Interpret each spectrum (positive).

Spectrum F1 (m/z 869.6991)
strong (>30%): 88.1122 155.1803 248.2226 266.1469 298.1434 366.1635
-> Composition C53H98KO6+; not identified further. Another ion of the same compound would help confirm this. Much of the strong signal is not assigned to this ion.

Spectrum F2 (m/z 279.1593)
strong (>30%): 149.0234 [C8H5O3+]
-> [M+H]+ of C16H22O4; a weak lead is Dibutyl phthalate, CCCCOC(=O)c1ccccc1C(=O)OCCCC or something close to it. Likely class: Benzene and substituted derivatives. (p = 0.67).
Candidates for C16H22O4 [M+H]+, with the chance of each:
Dibutyl phthalate, CCCCOC(=O)c1ccccc1C(=O)OCCCC 0.67
Diisobutyl phthalate, CC(C)COC(=O)c1ccccc1C(=O)OCC(C)C 0.09
not listed 0.24

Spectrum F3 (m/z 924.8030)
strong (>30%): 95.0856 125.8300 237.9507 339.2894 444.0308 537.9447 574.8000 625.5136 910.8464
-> Likely formula C59H102O6 ([M+NH4]+, ion C59H106NO6+).

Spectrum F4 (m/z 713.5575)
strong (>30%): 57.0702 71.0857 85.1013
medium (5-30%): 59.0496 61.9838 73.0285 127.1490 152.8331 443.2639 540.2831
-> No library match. Ranked ion formulas (unconfirmed): C41H77O9+ 0.83. Top candidate: [M+H]+ of C41H76O9. Assuming C41H77O9+: peaks explained: 443.2639 C23H39O8+, 127.1490 C9H19+, 85.1013 C6H13+, 73.0285 C3H5O2+, 71.0857 C5H11+, 59.0496 C3H7O+, 57.0702 C4H9+.

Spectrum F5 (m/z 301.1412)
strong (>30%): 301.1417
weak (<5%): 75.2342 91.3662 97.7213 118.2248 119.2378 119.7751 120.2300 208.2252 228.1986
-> Composition C16H22NaO4+; not identified further. Another ion of the same compound would help confirm this.

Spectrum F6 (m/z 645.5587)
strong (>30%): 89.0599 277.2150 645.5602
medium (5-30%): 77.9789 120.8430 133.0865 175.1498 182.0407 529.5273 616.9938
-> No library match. No formula scored well. Low-mass fragments fit 133.0865 C6H13O3+, 89.0599 C4H9O2+. Possible markers: 133.0865 (polyethylene glycol unit), 89.0599 (polyethylene glycol unit).

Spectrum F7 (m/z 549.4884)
strong (>30%): 549.4880 [precursor]
medium (5-30%): 57.0703 [C4H9+] 71.0857 [C5H11+] 81.0700 [C6H9+] 83.0855 [C6H11+] 95.0855 [C7H11+] 97.1011 [C7H13+] 109.1013 [C8H13+] 121.1011 [C9H13+] 348.8520
-> Tentative composition C35H65O4+. (p = 0.74).

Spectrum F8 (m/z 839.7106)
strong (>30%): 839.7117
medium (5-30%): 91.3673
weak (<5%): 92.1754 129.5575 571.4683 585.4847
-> Composition C52H96NaO6+; not identified further. Another ion of the same compound would help confirm this.

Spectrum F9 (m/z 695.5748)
strong (>30%): 327.2293 [C20H32NaO2+] 695.5723 [precursor]
medium (5-30%): 59.0495 [C3H7O+] 98.1097 300.2916 342.9057 368.3170 461.2722 612.0635 615.1627
-> Likely the lipid CE 20:4 (C47H76O2, [M+Na]+). Another ion of the same compound would help confirm this. (p = 0.78).

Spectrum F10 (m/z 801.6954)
strong (>30%): 801.6934 [precursor]
medium (5-30%): 523.4692 [C31H64NaO4+] 545.4515
weak (<5%): 189.0498 551.5045 [C35H67O4+] 573.4836 [C35H66NaO4+]
-> Composition C49H94NaO6+; not identified further. Likely class: Glycerolipids. (p = 0.99).

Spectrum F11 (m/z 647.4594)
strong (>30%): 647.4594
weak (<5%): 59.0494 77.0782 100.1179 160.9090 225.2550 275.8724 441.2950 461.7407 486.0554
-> Tentative composition C42H64O3P+.

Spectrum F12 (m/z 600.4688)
strong (>30%): 89.0597 [C4H9O2+] 133.0861 [C6H13O3+] 177.1120 [C8H17O4+] 386.8366 404.8483 415.2545 [C18H39O10+]
medium (5-30%): 100.1019 221.1391 [C10H21O5+] 225.7694 284.8892
-> Likely Polidocanol, CCCCCCCCCCCCOCCOCCOCCOCCOCCOCCOCCOCCOCCO or a close isomer (C30H62O10, [M+NH4]+). Likely class: Organooxygen compounds. (p = 0.88).
Candidates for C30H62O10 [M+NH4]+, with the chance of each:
Polidocanol, CCCCCCCCCCCCOCCOCCOCCOCCOCCOCCOCCOCCOCCO 0.88
not listed 0.12

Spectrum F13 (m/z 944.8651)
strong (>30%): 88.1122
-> Tentative composition C60H114NO6+. Likely class: Glycerolipids. (p = 0.89).

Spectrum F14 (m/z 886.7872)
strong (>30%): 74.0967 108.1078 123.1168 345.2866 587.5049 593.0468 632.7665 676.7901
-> Composition C56H104NO6+; not identified further.

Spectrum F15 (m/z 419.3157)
strong (>30%): 57.0703 71.0858 85.1012 149.0234
medium (5-30%): 177.0881 207.0991
weak (<5%): 73.9782 107.0496
-> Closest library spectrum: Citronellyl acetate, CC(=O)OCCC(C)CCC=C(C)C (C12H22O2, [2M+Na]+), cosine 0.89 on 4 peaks; too weak to name it. Ranked ion formulas (unconfirmed): C26H43O4+ 0.79. Top candidate: [M+H]+ of C26H42O4. Assuming C26H43O4+: fragment formulas: 149.0234 C8H5O3+, 107.0496 C7H7O+, 85.1012 C6H13+, 71.0858 C5H11+, 57.0703 C4H9+.

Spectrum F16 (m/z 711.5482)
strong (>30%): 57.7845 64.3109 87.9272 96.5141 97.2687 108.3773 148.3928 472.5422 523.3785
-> Composition C47H76KO2+; not identified further. Another ion of the same compound would help confirm this. Much of the strong signal is not assigned to this ion.

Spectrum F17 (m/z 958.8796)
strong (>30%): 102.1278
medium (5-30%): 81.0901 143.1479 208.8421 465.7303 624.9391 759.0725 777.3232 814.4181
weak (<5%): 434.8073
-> Tentative composition C61H116NO6+. (p = 0.74).

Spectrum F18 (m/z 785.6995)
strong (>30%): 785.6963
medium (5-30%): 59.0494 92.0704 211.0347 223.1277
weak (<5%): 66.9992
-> Composition C49H94NaO5+; not identified further. Another ion of the same compound would help confirm this.

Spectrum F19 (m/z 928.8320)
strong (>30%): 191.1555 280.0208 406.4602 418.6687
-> Tentative composition C59H110NO6+. Much of the strong signal is not assigned to this ion.

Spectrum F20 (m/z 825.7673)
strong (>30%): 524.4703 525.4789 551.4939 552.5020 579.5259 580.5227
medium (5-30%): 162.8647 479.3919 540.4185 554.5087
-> Tentative composition C50H101N2O6+.

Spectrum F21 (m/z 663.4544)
strong (>30%): 495.2663 [C30H40O4P+] 551.3287 [C34H48O4P+] 607.3921 [C38H56O4P+ loss of C4H8]
medium (5-30%): 439.2027 [C26H32O4P+]
weak (<5%): 663.4536 [precursor]
-> [M+H]+ of C42H63O4P, probably Tris(2,4-di-tert-butylphenyl)phosphate, CC(C)(C)c1ccc(OP(=O)(Oc2ccc(C(C)(C)C)cc2C(C)(C)C)Oc2ccc(C(C)(C)C)cc2C(C)(C)C)c(C(C)(C)C)c1. Likely class: Organic phosphoric acids and derivatives. (p = 0.80).
Candidates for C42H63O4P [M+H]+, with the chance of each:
Tris(2,4-di-tert-butylphenyl)phosphate, CC(C)(C)c1ccc(OP(=O)(Oc2ccc(C(C)(C)C)cc2C(C)(C)C)Oc2ccc(C(C)(C)C)cc2C(C)(C)C)c(C(C)(C)C)c1 0.80
tris(3,5-ditert-butylphenyl) phosphate, CC(C)(C)c1cc(OP(=O)(Oc2cc(C(C)(C)C)cc(C(C)(C)C)c2)Oc2cc(C(C)(C)C)cc(C(C)(C)C)c2)cc(C(C)(C)C)c1 0.04
not listed 0.16

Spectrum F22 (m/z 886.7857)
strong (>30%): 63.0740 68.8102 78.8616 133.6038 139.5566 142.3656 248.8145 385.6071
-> Composition C56H104NO6+; not identified further. This scan alone may not settle the call. Much of the strong signal is not assigned to this ion.

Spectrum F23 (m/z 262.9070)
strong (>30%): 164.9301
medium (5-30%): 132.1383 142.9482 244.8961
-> Likely inorganic or metal-containing ion. (p = 0.80).

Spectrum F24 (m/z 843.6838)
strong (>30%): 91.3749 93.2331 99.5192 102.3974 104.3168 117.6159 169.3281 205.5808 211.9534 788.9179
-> Composition C51H96KO6+; not identified further. Another ion of the same compound would help confirm this. Much of the strong signal is not assigned to this ion.

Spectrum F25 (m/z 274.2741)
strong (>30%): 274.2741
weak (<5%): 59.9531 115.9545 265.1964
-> Tentative composition C16H36NO2+.

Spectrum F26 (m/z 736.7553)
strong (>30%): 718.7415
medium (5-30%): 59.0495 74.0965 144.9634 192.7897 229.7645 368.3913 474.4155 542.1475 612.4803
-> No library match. No formula scored well. Low-mass fragments fit 74.0965 C4H12N+, 59.0495 C3H7O+.

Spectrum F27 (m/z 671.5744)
strong (>30%): 303.2299 [C18H32NaO2+] 671.5739 [precursor]
weak (<5%): 62.9745 369.3521 [C27H45+]
-> Tentatively the lipid CE 18:2 (C45H76O2, [M+Na]+). (p = 0.66).

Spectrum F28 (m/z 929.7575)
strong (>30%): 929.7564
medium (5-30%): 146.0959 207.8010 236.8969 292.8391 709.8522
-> Composition C59H102NaO6+; not identified further. Another ion of the same compound would help confirm this.

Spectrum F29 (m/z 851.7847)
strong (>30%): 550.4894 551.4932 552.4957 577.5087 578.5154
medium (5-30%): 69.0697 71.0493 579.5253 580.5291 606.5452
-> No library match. No formula scored well. Low-mass fragments fit 71.0493 C4H7O+, 69.0697 C5H9+.

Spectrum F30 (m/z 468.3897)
strong (>30%): 89.0597 133.0862 177.1122 283.1748 [C12H27O7+]
medium (5-30%): 195.1227 [C8H19O5+] 239.1479 311.8248 312.7431 392.9995 451.3605
-> Likely formula C24H50O7 ([M+NH4]+, ion C24H54NO7+). Likely class: Organooxygen compounds. (p = 0.84).
Candidates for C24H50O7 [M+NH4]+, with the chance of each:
Hexaethylene glycol monododecyl ether, CCCCCCCCCCCCOCCOCCOCCOCCOCCOCCO 0.38
CCCCCCCCCCC(C)OCCOCCOCCOCCOCCOCCO (in silico) 0.05
not listed 0.57

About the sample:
Species: Homo sapiens
Acquired on: Thermo Q Exactive Orbitrap
Sample: extract: butanol-methanol 1:1; material: prostate cancer cells; genotype: THEM6 knockout 2 (CRISPR); strain: 22Rv1; condition: 22rv1_T6_KO2; chromatography: Reversed phase; Acquity CSH C18 (100 x 2.1mm, 1.7um)
Title: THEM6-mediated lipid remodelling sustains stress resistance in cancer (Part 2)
